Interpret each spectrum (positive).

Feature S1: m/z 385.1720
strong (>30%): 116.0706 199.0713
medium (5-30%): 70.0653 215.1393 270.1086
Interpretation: C16H25N4O7+; most likely C16H24N4O7 as [M+H]+. No structure assigned. Observed at 0.5 min.
Peak assignments: 70.0653 = C4H8N+; 116.0706 = C5H10NO2+; 199.0713 = C8H11N2O4+; 215.1393 = C10H19N2O3+; 270.1086 = C11H16N3O5+

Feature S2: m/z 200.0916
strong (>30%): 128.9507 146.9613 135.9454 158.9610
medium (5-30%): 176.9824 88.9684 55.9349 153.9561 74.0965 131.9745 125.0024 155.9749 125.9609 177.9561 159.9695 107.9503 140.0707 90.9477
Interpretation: Tentative composition C9H14NO4+. Another ion of the same compound would help confirm this. Some main peaks are unassigned, so the spectrum may be mixed. Observed at 1.9 min.

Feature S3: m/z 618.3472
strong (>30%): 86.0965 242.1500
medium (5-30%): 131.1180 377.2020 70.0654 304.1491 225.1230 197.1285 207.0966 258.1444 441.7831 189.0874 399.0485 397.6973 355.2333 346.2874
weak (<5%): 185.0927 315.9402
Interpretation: By mass alone: 131.1180 C6H15N2O+, 86.0965 C5H12N+, 70.0654 C4H8N+. Commonly read as 86.0965 (leucine or isoleucine immonium), though other structures fit. Formula: undetermined. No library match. Observed at 2.4 min.

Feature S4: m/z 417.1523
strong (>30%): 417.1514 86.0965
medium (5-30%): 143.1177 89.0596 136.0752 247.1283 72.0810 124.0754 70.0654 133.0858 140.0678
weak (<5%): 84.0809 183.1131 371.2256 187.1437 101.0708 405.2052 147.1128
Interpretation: By mass alone: 143.1177 C7H15N2O+, 133.0858 C6H13O3+, 124.0754 C7H10NO+, 89.0596 C4H9O2+, 86.0965 C5H12N+, 84.0809 C5H10N+, 72.0810 C4H10N+, 70.0654 C4H8N+. Commonly read as 89.0596 (polyethylene glycol unit), 86.0965 (leucine or isoleucine immonium), though other structures fit. Formula: undetermined. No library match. Observed at 2.5 min.

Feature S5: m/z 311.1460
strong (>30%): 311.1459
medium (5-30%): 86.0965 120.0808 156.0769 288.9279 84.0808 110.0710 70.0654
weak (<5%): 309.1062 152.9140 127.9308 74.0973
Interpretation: The ion at 156.0769 would be the monomer if this is a proton-bound dimer. By mass alone: 156.0769 C6H10N3O2+, 120.0808 C8H10N+, 110.0710 C5H8N3+, 86.0965 C5H12N+, 84.0808 C5H10N+, 70.0654 C4H8N+. Commonly read as 120.0808 (phenylalanine immonium), 110.0710 (histidine immonium), 86.0965 (leucine or isoleucine immonium), though other structures fit. Candidate ion formulas, none certain: C12H19N6O4+ (score 0.35, explains 66%). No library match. Observed at 2.7 min.

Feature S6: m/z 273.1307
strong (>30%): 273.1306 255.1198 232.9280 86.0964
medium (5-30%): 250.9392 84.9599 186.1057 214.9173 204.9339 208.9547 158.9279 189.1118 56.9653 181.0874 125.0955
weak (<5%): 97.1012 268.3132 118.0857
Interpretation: Neutral losses: H2O to 255.1198. By mass alone: 118.0857 C5H12NO2+, 97.1012 C7H13+, 86.0964 C5H12N+. Commonly read as 86.0964 (leucine or isoleucine immonium), though other structures fit. Formula: undetermined. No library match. Observed at 2.8 min.

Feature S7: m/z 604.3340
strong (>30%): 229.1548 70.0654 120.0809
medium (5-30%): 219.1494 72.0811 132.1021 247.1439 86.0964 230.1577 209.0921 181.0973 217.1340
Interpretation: C30H46N5O8+; most likely C30H45N5O8 as [M+H]+. No structure assigned. Likely class: Polypeptides. Observed at 3.3 min.
Peak assignments: 70.0654 = C4H8N+; 72.0811 = C4H10N+; 86.0964 = C5H12N+; 120.0809 = C8H10N+; 132.1021 = C6H14NO2+; 181.0973 = C9H13N2O2+; 209.0921 = C10H13N2O3+; 217.1340 = C13H17N2O+; 219.1494 = C13H19N2O+; 229.1548 = C11H21N2O3+; 247.1439 = C14H19N2O2+

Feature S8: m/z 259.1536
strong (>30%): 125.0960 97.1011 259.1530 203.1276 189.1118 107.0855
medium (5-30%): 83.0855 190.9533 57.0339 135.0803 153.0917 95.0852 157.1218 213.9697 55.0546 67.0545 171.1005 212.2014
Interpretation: C13H23O5+; most likely C13H22O5 as [M+H]+. No structure assigned. Observed at 3.9 min.
Peak assignments: 55.0546 = C4H7+; 57.0339 = C3H5O+; 67.0545 = C5H7+; 83.0855 = C6H11+; 95.0852 = C7H11+; 97.1011 = C7H13+; 107.0855 = C8H11+; 125.0960 = C8H13O+; 135.0803 = C9H11O+; 153.0917 = C9H13O2+; 157.1218 = C9H17O2+; 189.1118 = C9H17O4+ (loss of C4H6O); 203.1276 = C10H19O4+ (loss of C3H4O); 259.1530 = C13H23O5+ (precursor)
Structure candidates for C13H22O5 [M+H]+, most likely first: 0.05 COC(=O)CCCCCCCC(=O)OCC1CO1 (in silico); 0.04 9-[(3-methyloxiran-2-yl)methoxy]-9-oxononanoic acid, CC1OC1COC(=O)CCCCCCCC(=O)O; 0.03 10-(oxiran-2-ylmethoxy)-10-oxodecanoic acid, O=C(O)CCCCCCCCC(=O)OCC1CO1; 0.88 not listed

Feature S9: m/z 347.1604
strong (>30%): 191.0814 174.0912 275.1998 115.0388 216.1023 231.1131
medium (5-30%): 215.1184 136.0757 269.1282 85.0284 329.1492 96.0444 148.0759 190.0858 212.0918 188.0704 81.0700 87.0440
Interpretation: Tentative composition C18H23N2O5+. Observed at 4.0 min.
Peak assignments: 81.0700 = C6H9+; 85.0284 = C4H5O2+; 87.0440 = C4H7O2+; 96.0444 = C5H6NO+; 115.0388 = C5H7O3+; 136.0757 = C8H10NO+; 148.0759 = C9H10NO+; 174.0912 = C11H12NO+; 188.0704 = C11H10NO2+; 190.0858 = C11H12NO2+; 191.0814 = C10H11N2O2+; 212.0918 = C10H14NO4+; 215.1184 = C13H15N2O+; 216.1023 = C13H14NO2+; 231.1131 = C13H15N2O2+; 269.1282 = C16H17N2O2+ (loss of C2H6O3); 329.1492 = C18H21N2O4+ (loss of H2O)

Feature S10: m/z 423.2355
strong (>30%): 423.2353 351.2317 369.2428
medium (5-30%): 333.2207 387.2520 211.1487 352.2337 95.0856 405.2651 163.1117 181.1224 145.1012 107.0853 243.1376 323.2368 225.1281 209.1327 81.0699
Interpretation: Tentative composition C21H36NaO7+. The call may need more than this one scan. Some main peaks are unassigned, so the spectrum may be mixed. Observed at 4.0 min.

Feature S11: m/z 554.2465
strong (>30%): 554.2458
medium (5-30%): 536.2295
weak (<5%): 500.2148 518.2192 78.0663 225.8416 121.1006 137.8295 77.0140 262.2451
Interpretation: Neutral losses: 3 H2O to 500.2148. By mass alone: 121.1006 C9H13+. Formula: undetermined. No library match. Observed at 4.2 min.

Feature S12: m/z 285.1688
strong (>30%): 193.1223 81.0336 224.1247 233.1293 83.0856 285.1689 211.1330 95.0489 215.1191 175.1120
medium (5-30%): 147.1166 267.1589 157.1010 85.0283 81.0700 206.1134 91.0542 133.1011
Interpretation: C15H25O5+; most likely C15H24O5 as [M+H]+. No structure assigned. Observed at 4.4 min.
Peak assignments: 81.0336 = C5H5O+; 81.0700 = C6H9+; 83.0856 = C6H11+; 85.0283 = C4H5O2+; 91.0542 = C7H7+; 95.0489 = C6H7O+; 133.1011 = C10H13+; 147.1166 = C11H15+; 157.1010 = C12H13+; 175.1120 = C12H15O+; 193.1223 = C12H17O2+ (loss of C3H8O3); 211.1330 = C12H19O3+ (loss of C3H6O2); 267.1589 = C15H23O4+ (loss of H2O); 285.1689 = C15H25O5+ (precursor)
Structure candidates for C15H24O5 [M+H]+, most likely first: 0.11 O=C(CCCCCCCc1ccco1)OCC(O)CO (in silico); 0.10 CCC=CCC1C(=O)CCC1CC(=O)OCC(O)CO; 0.79 not listed

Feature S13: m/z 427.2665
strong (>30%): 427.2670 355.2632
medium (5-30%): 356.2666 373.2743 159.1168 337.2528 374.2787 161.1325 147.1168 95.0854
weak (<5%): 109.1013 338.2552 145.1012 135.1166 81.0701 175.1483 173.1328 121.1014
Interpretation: By mass alone: 173.1328 C13H17+, 161.1325 C12H17+, 159.1168 C12H15+, 147.1168 C11H15+, 145.1012 C11H13+, 135.1166 C10H15+, 121.1014 C9H13+, 109.1013 C8H13+, 95.0854 C7H11+, 81.0701 C6H9+. Formula: undetermined. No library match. Observed at 4.6 min.

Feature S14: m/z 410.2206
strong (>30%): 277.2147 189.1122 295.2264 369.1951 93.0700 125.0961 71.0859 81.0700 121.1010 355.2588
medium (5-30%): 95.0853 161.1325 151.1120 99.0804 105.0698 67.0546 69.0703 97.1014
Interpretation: By mass alone: 161.1325 C12H17+, 151.1120 C10H15O+, 125.0961 C8H13O+, 121.1010 C9H13+, 105.0698 C8H9+, 99.0804 C6H11O+, 97.1014 C7H13+, 95.0853 C7H11+, 93.0700 C7H9+, 81.0700 C6H9+, 71.0859 C5H11+, 69.0703 C5H9+, 67.0546 C5H7+. Formula: undetermined. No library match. Observed at 4.9 min.

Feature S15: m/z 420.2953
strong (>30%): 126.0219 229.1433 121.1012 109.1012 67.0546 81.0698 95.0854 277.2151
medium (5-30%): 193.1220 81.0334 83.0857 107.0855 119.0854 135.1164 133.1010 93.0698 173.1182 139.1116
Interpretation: Tentative composition C21H42NO7+. Observed at 5.0 min.
Peak assignments: 67.0546 = C5H7+; 81.0334 = C5H5O+; 81.0698 = C6H9+; 83.0857 = C6H11+; 93.0698 = C7H9+; 95.0854 = C7H11+; 107.0855 = C8H11+; 109.1012 = C8H13+; 119.0854 = C9H11+; 121.1012 = C9H13+; 133.1010 = C10H13+; 135.1164 = C10H15+; 139.1116 = C9H15O+; 193.1220 = C12H17O2+; 229.1433 = C12H21O4+; 277.2151 = C18H29O2+

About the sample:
Species: Mus musculus
Instrument: Q Exactive
Preparation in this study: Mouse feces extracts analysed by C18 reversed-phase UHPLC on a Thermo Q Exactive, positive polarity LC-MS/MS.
Run details: medium: high-fat diet; material: feces
Study: SEED - Fpr1
